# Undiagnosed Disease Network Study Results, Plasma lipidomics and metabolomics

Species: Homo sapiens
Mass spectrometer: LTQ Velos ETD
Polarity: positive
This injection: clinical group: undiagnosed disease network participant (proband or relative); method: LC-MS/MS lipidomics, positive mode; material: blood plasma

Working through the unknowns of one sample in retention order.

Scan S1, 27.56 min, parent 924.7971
• 269.323	263
• 287.245	597
• 339.325	296
• 341.374	226
• 577.543	902
• 601.518	529 = C39H69O4+
• 603.549	10000 = C43H71O+
• 605.574	308
• 623.504	1175 = C41H67O4+
• 625.505	2433 = C40H67NO4+•
• 627.537	963
• 651.518	953
• 889.844	561
• 907.759	6367
Result: Tentative composition C59H106NO6+. Confidence 0.70.

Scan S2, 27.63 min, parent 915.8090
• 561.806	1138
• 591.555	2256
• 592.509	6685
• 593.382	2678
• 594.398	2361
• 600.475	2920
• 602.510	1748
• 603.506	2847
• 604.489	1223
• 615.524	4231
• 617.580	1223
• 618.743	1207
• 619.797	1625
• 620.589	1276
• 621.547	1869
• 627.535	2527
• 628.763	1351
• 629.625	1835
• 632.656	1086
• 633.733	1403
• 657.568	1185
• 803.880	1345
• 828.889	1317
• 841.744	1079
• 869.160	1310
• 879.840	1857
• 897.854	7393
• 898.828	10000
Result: Tentative composition C57H107N2O6+. This ion alone may not settle the call.

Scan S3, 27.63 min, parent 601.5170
• 91.054	535 = C7H7+
• 93.070	1526 = C7H9+
• 95.085	6040 = C7H11+
• 97.101	1841 = C7H13+
• 107.085	1511 = C8H11+
• 109.101	3928 = C8H13+
• 111.117	919 = C8H15+
• 119.086	582 = C9H11+
• 121.101	3313 = C9H13+
• 123.117	2413 = C9H15+
• 133.101	887 = C10H13+
• 135.117	3108 = C10H15+
• 137.133	1276 = C10H17+
• 147.117	802 = C11H15+
• 149.133	1782 = C11H17+
• 151.148	859 = C11H19+
• 153.127	484 = C10H17O+
• 161.133	980 = C12H17+
• 163.148	1108 = C12H19+
• 165.164	515 = C12H21+
• 175.148	741 = C13H19+
• 245.226	830 = C18H29+
• 247.242	894 = C18H31+
• 263.237	2488 = C18H31O+
• 265.253	1780 = C18H33O+
• 527.483	519 = C36H63O2+
• 545.494	943 = C36H65O3+
• 601.519	10000 = precursor
Result: Tentative composition C39H69O4+. Confidence 0.85.

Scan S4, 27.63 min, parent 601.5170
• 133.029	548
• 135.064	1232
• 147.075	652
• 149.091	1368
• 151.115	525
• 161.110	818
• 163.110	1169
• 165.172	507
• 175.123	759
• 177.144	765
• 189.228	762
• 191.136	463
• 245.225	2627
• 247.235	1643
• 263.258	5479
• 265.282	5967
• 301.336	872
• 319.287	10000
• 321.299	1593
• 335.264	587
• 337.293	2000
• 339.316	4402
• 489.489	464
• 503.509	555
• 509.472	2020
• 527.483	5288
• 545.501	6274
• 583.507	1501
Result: Tentative composition C39H69O4+.

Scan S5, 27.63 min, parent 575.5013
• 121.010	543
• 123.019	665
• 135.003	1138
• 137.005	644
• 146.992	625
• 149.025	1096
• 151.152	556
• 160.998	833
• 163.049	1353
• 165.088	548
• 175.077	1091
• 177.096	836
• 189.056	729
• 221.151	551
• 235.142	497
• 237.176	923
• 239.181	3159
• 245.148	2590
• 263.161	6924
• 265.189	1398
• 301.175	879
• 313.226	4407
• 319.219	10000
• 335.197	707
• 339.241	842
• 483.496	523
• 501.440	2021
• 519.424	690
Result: Composition C37H67O4+; not identified further. A better scan would help confirm this. Some main peaks are unassigned, so the spectrum may be mixed.

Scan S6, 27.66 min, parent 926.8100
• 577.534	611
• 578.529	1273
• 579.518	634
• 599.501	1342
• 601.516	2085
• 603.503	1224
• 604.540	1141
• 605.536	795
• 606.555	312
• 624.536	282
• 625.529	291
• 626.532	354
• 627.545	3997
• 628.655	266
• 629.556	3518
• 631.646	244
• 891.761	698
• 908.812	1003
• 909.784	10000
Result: Tentative composition C59H106NO6+. What was isolated is the M+2 isotope of that ion.

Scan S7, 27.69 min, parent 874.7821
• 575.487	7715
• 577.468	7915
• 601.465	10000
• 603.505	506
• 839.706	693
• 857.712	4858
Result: Composition C55H104NO6+; not identified further. A better scan would help confirm this.

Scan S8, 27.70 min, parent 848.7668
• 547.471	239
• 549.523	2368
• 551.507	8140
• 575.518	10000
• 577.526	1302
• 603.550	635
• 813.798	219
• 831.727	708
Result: Composition C53H102NO6+; not identified further.

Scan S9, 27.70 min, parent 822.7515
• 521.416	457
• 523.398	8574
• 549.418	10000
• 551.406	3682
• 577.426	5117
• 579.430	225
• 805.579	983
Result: Composition C51H100NO6+; not identified further. A better scan would help confirm this. Some main peaks are unassigned, so the spectrum may be mixed.

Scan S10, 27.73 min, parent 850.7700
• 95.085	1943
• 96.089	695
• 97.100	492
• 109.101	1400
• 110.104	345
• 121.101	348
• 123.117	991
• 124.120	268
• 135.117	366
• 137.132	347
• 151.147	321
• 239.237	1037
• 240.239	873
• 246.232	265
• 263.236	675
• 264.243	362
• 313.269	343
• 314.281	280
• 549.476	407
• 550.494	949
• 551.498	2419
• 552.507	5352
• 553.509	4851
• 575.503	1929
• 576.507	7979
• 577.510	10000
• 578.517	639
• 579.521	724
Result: Composition C53H102NO6+; not identified further. What was isolated is the M+2 isotope of that ion.

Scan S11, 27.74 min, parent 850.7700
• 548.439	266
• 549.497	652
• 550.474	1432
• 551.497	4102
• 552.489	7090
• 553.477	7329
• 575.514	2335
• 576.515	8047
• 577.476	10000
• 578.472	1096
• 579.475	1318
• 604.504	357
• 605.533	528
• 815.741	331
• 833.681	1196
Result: Tentative composition C53H102NO6+. What was isolated is the M+2 isotope of that ion.

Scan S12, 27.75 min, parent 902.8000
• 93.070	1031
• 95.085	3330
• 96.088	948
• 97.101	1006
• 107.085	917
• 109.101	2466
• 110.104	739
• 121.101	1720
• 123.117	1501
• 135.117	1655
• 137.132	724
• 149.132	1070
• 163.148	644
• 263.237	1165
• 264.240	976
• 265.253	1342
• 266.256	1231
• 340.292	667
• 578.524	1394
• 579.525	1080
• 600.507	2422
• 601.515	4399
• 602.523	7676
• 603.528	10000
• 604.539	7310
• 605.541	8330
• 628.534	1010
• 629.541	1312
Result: Small ions: 163.148 C12H19+, 149.132 C11H17+, 137.132 C10H17+, 135.117 C10H15+, 123.117 C9H15+, 121.101 C9H13+, 109.101 C8H13+, 107.085 C8H11+, 97.101 C7H13+, 95.085 C7H11+, 93.070 C7H9+. No formula scored well. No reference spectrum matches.

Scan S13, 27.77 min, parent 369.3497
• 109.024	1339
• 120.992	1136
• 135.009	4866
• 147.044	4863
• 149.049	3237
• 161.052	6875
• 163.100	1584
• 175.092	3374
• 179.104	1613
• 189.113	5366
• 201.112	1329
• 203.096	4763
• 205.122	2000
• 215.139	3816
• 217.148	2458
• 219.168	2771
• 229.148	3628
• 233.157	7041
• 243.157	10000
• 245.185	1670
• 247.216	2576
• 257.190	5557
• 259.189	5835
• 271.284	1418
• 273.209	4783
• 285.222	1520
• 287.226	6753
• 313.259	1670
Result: Composition C27H45+; not identified further. A better scan would help confirm this. Some main peaks are unassigned, so the spectrum may be mixed.

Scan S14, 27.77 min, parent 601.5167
• 91.054	258 = C7H7+
• 93.070	759 = C7H9+
• 95.085	3193 = C7H11+
• 97.101	969 = C7H13+
• 107.085	873 = C8H11+
• 109.101	2222 = C8H13+
• 111.117	544 = C8H15+
• 119.085	311 = C9H11+
• 121.101	1764 = C9H13+
• 123.117	1287 = C9H15+
• 133.101	525 = C10H13+
• 135.117	1575 = C10H15+
• 137.132	666 = C10H17+
• 147.117	474 = C11H15+
• 149.132	1013 = C11H17+
• 151.148	432 = C11H19+
• 161.132	447 = C12H17+
• 163.148	668 = C12H19+
• 165.164	270 = C12H21+
• 175.148	511 = C13H19+
• 177.164	241 = C13H21+
• 245.226	533 = C18H29+
• 247.242	567 = C18H31+
• 263.237	1425 = C18H31O+
• 265.252	1130 = C18H33O+
• 527.482	356 = C36H63O2+
• 545.493	627 = C36H65O3+
• 601.519	10000 = precursor
Result: Tentative composition C39H69O4+. Confidence 0.85.

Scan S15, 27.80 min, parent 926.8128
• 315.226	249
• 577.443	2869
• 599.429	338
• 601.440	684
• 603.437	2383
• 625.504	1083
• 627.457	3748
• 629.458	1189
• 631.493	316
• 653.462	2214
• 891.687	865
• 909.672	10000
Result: Tentative composition C59H108NO6+. Some main peaks are unassigned, so the spectrum may be mixed.

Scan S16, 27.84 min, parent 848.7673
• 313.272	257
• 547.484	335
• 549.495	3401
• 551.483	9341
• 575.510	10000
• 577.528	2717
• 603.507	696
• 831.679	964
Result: Composition C53H102NO6+; not identified further.

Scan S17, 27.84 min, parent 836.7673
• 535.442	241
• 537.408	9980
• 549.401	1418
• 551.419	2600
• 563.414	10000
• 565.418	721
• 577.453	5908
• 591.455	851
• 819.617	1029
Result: Composition C52H102NO6+; not identified further. A better scan would help confirm this. Some main peaks are unassigned, so the spectrum may be mixed.

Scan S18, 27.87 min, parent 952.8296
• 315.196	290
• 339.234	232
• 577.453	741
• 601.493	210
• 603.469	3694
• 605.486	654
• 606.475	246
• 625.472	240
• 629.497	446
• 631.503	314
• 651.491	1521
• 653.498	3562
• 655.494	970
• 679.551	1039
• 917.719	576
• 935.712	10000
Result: Tentative composition C61H110NO6+. Some main peaks are unassigned, so the spectrum may be mixed.

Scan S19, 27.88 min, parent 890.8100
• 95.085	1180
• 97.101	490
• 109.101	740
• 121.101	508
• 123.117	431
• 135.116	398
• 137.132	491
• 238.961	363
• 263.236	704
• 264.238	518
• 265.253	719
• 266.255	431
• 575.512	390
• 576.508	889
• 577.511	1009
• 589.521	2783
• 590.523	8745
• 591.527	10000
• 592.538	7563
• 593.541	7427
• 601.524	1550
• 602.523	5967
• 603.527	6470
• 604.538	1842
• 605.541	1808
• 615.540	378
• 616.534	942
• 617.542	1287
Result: Tentative composition C56H106NO6+. What was isolated is the M+2 isotope of that ion.
